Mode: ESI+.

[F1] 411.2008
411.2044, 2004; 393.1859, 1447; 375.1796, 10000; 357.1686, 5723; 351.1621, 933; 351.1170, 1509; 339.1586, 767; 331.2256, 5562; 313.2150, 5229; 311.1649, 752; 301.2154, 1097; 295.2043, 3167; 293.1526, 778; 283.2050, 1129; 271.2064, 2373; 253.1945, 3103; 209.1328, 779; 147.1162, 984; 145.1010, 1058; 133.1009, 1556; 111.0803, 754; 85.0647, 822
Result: Tentative composition C21H31O8+. Retention 495 s.
Fragment ions: m/z 85.0647 C5H9O+ | m/z 111.0803 C7H11O+ | m/z 133.1009 C10H13+ | m/z 145.1010 C11H13+ | m/z 147.1162 C11H15+ | m/z 209.1328 C16H17+ | m/z 253.1945 C19H25+ (C2H6O8 lost) | m/z 271.2064 C19H27O+ (C2H4O7 lost) | m/z 293.1526 C20H21O2+ (CH10O6 lost) | m/z 311.1649 C20H23O3+ (CH8O5 lost) | m/z 339.1586 C21H23O4+ (H8O4 lost) | m/z 357.1686 C21H25O5+ (3 H2O lost) | m/z 375.1796 C21H27O6+ (2 H2O lost) | m/z 411.2044 C21H31O8+ (precursor)

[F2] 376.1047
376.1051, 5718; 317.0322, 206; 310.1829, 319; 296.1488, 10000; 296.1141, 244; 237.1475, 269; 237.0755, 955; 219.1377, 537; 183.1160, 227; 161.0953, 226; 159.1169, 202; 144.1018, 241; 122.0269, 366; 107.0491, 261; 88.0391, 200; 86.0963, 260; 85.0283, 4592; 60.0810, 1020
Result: Tentative composition C15H22NO8S+. Retention 505 s.
Possible structures for C15H21NO8S [M+H]+ (probability): 0.07 C[N+](C)(C)CC(CC(=O)[O-])OC(=O)Cc1cccc(OS(=O)(=O)O)c1 (in silico) | 0.04 C[N+](C)(C)CC(CC(=O)[O-])OC(=O)Cc1ccc(OS(=O)(=O)O)cc1 (in silico) | 0.89 other
Fragment ions: m/z 60.0810 C3H10N+ | m/z 85.0283 C4H5O2+ | m/z 219.1377 C14H19O2+ (CH3NO6S lost) | m/z 237.0755 C12H13O5+ (C3H9NO3S lost) | m/z 296.1488 C15H22NO5+ (SO3 lost) | m/z 376.1051 C15H22NO8S+ (precursor)

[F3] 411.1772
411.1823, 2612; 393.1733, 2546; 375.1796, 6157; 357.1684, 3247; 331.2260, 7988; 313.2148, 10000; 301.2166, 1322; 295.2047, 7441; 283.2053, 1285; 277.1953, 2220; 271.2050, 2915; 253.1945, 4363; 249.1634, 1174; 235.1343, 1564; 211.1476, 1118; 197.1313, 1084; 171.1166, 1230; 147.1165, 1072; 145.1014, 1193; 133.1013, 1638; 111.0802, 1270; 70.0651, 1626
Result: Fragments with one fitting formula: 171.1166 C13H15+, 147.1165 C11H15+, 145.1014 C11H13+, 133.1013 C10H13+, 111.0802 C7H11O+, 70.0651 C4H8N+. Commonly read as 70.0651 (proline immonium), though other structures fit. Retention 498 s.

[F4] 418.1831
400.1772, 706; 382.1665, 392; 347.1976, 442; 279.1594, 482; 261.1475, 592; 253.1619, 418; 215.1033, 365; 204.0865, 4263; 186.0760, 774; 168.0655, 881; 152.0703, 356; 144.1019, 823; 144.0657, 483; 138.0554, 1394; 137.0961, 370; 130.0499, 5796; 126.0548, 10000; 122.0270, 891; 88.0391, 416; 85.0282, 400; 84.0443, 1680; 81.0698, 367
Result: Fragments with one fitting formula: 168.0655 C8H10NO3+, 144.1019 C7H14NO2+, 130.0499 C5H8NO3+, 126.0548 C6H8NO2+, 84.0443 C4H6NO+. Commonly read as 84.0443 (glutamate or glutamine fragment), though other structures fit. Retention 506 s.

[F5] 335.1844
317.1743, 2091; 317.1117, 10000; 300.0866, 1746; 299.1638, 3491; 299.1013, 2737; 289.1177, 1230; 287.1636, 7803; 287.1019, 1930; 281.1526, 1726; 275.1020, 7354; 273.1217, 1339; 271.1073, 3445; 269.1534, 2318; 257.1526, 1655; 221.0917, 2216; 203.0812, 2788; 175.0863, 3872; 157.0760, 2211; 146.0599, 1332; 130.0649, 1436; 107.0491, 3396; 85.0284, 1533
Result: Likely formula C19H26O5 ([M+H]+, ion C19H27O5+). Some main peaks are unassigned, so the spectrum may be mixed. Retention 498 s.

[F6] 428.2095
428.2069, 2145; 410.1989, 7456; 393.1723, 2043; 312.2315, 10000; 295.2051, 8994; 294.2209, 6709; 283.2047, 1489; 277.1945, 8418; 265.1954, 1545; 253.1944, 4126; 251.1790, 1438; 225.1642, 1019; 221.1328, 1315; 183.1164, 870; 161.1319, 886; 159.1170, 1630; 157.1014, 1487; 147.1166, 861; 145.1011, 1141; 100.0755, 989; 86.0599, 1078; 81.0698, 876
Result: Precursor loses H2O to 410.1989, H2O + NH3 to 393.1723. Candidate ion formulas, none certain: C24H31ClN3O2+, score 0.71. The first would be C24H30ClN3O2 as [M+H]+. Assuming C24H31ClN3O2+: main product ions: 410.1989 C24H29ClN3O+, 393.1723 C24H26ClN2O+, 312.2315 C21H30NO+, 295.2051 C21H27O+, 294.2209 C21H28N+, 283.2047 C20H27O+, 277.1945 C21H25+, 265.1954 C20H25+, 253.1944 C19H25+, 251.1790 C19H23+, 225.1642 C17H21+, 221.1328 C17H17+, 183.1164 C14H15+, 161.1319 C12H17+, 159.1170 C12H15+, 157.1014 C12H13+, 147.1166 C11H15+, 145.1011 C11H13+, 100.0755 C5H10NO+, 86.0599 C4H8NO+, 81.0698 C6H9+. Retention 497 s.

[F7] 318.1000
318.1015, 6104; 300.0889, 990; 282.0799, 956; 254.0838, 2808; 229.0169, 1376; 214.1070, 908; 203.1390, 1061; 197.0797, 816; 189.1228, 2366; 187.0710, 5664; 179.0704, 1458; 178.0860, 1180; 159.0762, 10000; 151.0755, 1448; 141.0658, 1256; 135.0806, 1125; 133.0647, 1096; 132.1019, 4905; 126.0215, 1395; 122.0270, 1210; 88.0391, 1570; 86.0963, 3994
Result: Precursor loses CH2O2 + H2O to 254.0838. Fragments with one fitting formula: 151.0755 C9H11O2+, 135.0806 C9H11O+, 132.1019 C6H14NO2+, 88.0391 C3H6NO2+, 86.0963 C5H12N+. Commonly read as 86.0963 (leucine or isoleucine immonium), though other structures fit. Candidate ion formulas, none certain: C10H22N3NaO3PS+, score 0.12. Retention 491 s.

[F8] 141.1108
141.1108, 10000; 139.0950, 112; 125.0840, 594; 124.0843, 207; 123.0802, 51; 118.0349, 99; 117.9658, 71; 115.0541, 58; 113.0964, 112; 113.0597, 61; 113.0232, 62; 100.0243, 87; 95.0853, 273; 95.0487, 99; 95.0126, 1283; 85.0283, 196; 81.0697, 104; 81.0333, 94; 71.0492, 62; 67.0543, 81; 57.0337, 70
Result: Precursor loses NH3 to 124.0843. Retention 497 s.

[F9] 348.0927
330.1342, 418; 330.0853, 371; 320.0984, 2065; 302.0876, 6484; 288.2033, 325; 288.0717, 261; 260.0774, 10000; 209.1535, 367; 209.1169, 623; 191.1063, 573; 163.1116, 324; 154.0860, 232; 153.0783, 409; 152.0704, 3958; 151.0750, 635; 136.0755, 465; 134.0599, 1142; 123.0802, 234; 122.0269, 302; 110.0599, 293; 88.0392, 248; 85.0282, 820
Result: Tentative composition C14H22NO5S2+. Retention 494 s.
Fragment ions: m/z 85.0282 C4H5O2+ | m/z 134.0599 C8H8NO+ | m/z 136.0755 C8H10NO+ | m/z 151.0750 C9H11O2+ (C5H11NO3S2 lost) | m/z 152.0704 C8H10NO2+ (C6H12O3S2 lost) | m/z 191.1063 C12H15O2+ (C2H7NO3S2 lost) | m/z 209.1169 C12H17O3+ (C2H5NO2S2 lost) | m/z 260.0774 C11H18NO2S2+ (C3H4O3 lost) | m/z 302.0876 C13H20NO3S2+ (CH2O2 lost) | m/z 320.0984 C13H22NO4S2+ (CO lost)

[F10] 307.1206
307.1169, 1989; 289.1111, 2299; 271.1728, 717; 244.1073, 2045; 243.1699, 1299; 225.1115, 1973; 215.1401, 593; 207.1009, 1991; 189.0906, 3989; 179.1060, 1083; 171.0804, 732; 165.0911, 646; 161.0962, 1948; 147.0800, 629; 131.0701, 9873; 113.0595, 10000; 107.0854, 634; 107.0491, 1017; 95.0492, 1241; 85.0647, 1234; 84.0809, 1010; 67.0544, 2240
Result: Precursor loses H2O to 289.1111. Fragments with one fitting formula: 165.0911 C10H13O2+, 131.0701 C6H11O3+, 113.0595 C6H9O2+, 107.0854 C8H11+, 107.0491 C7H7O+, 95.0492 C6H7O+, 85.0647 C5H9O+, 84.0809 C5H10N+, 67.0544 C5H7+. Retention 503 s.

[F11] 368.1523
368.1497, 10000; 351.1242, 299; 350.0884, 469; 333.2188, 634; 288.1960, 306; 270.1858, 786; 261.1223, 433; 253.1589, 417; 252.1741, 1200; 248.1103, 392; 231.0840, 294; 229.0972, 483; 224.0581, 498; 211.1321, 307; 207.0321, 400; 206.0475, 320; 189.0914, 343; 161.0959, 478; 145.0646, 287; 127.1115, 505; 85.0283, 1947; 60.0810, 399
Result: Precursor loses SO3 to 288.1960. Fragments with one fitting formula: 127.1115 C8H15O+, 85.0283 C4H5O2+, 60.0810 C3H10N+. Commonly read as 85.0283 (the acylcarnitine marker), though other structures fit. Retention 498 s.

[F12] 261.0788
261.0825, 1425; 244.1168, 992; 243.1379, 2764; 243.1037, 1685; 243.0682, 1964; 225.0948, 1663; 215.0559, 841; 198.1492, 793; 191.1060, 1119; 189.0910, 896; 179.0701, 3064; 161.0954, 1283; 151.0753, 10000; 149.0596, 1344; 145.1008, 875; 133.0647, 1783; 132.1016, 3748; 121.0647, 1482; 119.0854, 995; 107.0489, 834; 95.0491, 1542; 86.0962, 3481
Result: Precursor loses H2O to 243.0682. Fragments with one fitting formula: 151.0753 C9H11O2+, 145.1008 C11H13+, 121.0647 C8H9O+, 119.0854 C9H11+, 107.0489 C7H7O+, 95.0491 C6H7O+. Retention 492 s.

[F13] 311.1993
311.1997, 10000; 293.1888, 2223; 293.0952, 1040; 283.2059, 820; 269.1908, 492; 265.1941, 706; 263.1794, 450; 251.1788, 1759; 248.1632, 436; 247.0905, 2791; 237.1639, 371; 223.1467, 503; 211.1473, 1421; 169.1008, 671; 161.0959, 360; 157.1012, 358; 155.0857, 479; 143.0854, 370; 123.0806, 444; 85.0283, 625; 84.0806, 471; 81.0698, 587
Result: Precursor loses H2O to 293.1888, CH2O2 to 265.1941, C2H4O2 to 251.1788. Fragments with one fitting formula: 169.1008 C13H13+, 157.1012 C12H13+, 155.0857 C12H11+, 143.0854 C11H11+, 123.0806 C8H11O+, 85.0283 C4H5O2+, 84.0806 C5H10N+, 81.0698 C6H9+. Commonly read as 84.0806 (lysine or pipecolate immonium), though other structures fit. Retention 502 s.

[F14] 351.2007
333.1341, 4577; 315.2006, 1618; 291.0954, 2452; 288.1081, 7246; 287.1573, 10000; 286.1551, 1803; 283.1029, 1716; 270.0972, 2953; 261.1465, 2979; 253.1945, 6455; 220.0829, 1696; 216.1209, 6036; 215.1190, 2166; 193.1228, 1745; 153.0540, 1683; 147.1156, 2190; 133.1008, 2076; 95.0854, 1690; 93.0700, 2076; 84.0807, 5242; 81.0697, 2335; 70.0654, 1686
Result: Fragments with one fitting formula: 133.1008 C10H13+, 95.0854 C7H11+, 93.0700 C7H9+, 84.0807 C5H10N+, 81.0697 C6H9+, 70.0654 C4H8N+. Commonly read as 84.0807 (lysine or pipecolate immonium), 70.0654 (proline immonium), though other structures fit. Retention 493 s.

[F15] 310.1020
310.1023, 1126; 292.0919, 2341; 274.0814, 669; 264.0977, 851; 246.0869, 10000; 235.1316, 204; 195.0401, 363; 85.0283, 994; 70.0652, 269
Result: Precursor loses H2O to 292.0919, CH2O2 + H2O to 246.0869. Candidate ion formulas, none certain: C13H16N3O6+, score 0.90. The first would be C13H15N3O6 as [M+H]+. Assuming C13H16N3O6+: assigned ions: 292.0919 C13H14N3O5+, 274.0814 C13H12N3O4+, 264.0977 C12H14N3O4+, 246.0869 C12H12N3O3+, 85.0283 C4H5O2+. Retention 503 s.

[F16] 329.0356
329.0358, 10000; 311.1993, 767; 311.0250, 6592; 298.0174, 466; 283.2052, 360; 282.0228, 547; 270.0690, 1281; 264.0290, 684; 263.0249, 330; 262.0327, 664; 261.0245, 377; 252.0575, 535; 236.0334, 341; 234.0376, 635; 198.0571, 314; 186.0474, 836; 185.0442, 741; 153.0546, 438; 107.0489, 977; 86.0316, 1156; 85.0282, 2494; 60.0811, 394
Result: Precursor loses H2O to 311.0250. Fragments with one fitting formula: 107.0489 C7H7O+, 85.0282 C4H5O2+, 60.0811 C3H10N+. Commonly read as 85.0282 (the acylcarnitine marker), though other structures fit. Retention 487 s.

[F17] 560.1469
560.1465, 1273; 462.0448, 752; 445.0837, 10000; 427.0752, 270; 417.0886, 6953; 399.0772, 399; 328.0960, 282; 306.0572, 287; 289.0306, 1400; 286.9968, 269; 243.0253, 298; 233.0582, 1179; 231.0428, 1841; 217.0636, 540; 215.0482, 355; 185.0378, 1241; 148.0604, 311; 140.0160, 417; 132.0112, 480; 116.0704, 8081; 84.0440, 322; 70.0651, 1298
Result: Fragments with one fitting formula: 116.0704 C5H10NO2+, 70.0651 C4H8N+. Retention 491 s.

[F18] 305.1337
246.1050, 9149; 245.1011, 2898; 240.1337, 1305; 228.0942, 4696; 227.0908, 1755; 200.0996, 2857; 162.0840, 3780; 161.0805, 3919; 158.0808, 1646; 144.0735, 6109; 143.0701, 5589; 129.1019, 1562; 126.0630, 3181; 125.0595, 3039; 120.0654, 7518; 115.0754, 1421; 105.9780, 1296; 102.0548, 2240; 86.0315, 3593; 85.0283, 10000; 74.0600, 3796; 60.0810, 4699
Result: Precursor loses C6H8O6 to 129.1019, C8H13NO5 to 102.0548. Fragments with one fitting formula: 161.0805 C7H13O4+, 158.0808 C7H12NO3+, 143.0701 C7H11O3+, 129.1019 C6H13N2O+, 125.0595 C7H9O2+, 120.0654 C4H10NO3+, 115.0754 C6H11O2+, 102.0548 C4H8NO2+, 85.0283 C4H5O2+, 74.0600 C3H8NO+, 60.0810 C3H10N+. Commonly read as 85.0283 (the acylcarnitine marker), though other structures fit. Retention 497 s.

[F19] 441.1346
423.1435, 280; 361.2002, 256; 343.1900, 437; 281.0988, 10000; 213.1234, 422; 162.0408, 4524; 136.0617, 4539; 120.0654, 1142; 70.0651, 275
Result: Fragments with one fitting formula: 162.0408 C6H4N5O+, 136.0617 C5H6N5+, 120.0654 C4H10NO3+. Commonly read as 136.0617 (protonated adenine), though other structures fit. Retention 504 s.

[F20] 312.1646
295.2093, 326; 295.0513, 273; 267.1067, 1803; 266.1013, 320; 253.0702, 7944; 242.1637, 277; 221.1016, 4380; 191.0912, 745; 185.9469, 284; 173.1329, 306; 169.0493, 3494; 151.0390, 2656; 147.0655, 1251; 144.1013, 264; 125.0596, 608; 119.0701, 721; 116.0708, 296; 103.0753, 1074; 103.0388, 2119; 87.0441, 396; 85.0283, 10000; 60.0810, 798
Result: Precursor loses C2H7N to 267.1067, C3H9NO2 to 221.1016. Fragments with one fitting formula: 125.0596 C7H9O2+, 119.0701 C5H11O3+, 103.0753 C5H11O2+, 103.0388 C4H7O3+, 85.0283 C4H5O2+, 60.0810 C3H10N+. Commonly read as 85.0283 (the acylcarnitine marker), though other structures fit. Retention 492 s.

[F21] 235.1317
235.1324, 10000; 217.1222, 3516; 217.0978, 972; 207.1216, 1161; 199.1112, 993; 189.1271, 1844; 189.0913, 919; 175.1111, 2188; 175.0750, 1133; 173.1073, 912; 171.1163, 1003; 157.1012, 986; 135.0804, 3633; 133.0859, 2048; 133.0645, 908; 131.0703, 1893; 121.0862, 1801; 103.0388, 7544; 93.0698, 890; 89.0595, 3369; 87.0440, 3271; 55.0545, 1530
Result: Tentative composition C14H19O3+. Retention 488 s.
Fragment ions: m/z 55.0545 C4H7+ (C10H12O3 lost) | m/z 87.0440 C4H7O2+ (C10H12O lost) | m/z 93.0698 C7H9+ (C7H10O3 lost) | m/z 103.0388 C4H7O3+ (C10H12 lost) | m/z 121.0862 C5H13O3+ (C9H6 lost) | m/z 131.0703 C6H11O3+ (C8H8 lost) | m/z 133.0645 C9H9O+ (C5H10O2 lost) | m/z 135.0804 C9H11O+ (C5H8O2 lost) | m/z 157.1012 C12H13+ (C2H6O3 lost) | m/z 171.1163 C13H15+ (CH2O2 + H2O lost) | m/z 175.0750 C11H11O2+ (C3H8O lost) | m/z 175.1111 C12H15O+ (C2H4O2 lost) | m/z 189.0913 C12H13O2+ (C2H6O lost) | m/z 189.1271 C13H17O+ (CH2O2 lost) | m/z 199.1112 C14H15O+ (2 H2O lost) | m/z 217.1222 C14H17O2+ (H2O lost) | m/z 235.1324 C14H19O3+ (precursor)

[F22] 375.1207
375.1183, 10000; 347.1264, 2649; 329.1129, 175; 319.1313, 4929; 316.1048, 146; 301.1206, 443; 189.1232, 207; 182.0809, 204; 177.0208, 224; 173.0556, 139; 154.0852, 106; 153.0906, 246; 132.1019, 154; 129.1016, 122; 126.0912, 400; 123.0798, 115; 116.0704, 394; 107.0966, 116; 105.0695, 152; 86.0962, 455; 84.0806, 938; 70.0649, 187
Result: Precursor loses CO to 347.1264. Fragments with one fitting formula: 126.0912 C7H12NO+, 116.0704 C5H10NO2+, 86.0962 C5H12N+, 84.0806 C5H10N+. Commonly read as 84.0806 (lysine or pipecolate immonium), though other structures fit. Candidate ion formulas, none certain: C15H23N2O7S+, score 0.48; C18H20ClN4O3+, score 0.13; C17H20N4O4P+, score 0.10. Retention 491 s.

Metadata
Organism: Homo sapiens
Preparation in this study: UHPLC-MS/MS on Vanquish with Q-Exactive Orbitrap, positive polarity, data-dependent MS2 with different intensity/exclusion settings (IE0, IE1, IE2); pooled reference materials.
Sample metadata: material: meconium; method: LC-MS/MS positive, data-dependent MS2 setting IE2
Study: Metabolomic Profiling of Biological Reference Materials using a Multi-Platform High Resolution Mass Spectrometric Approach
Tags: Metabolomics, Biofluid
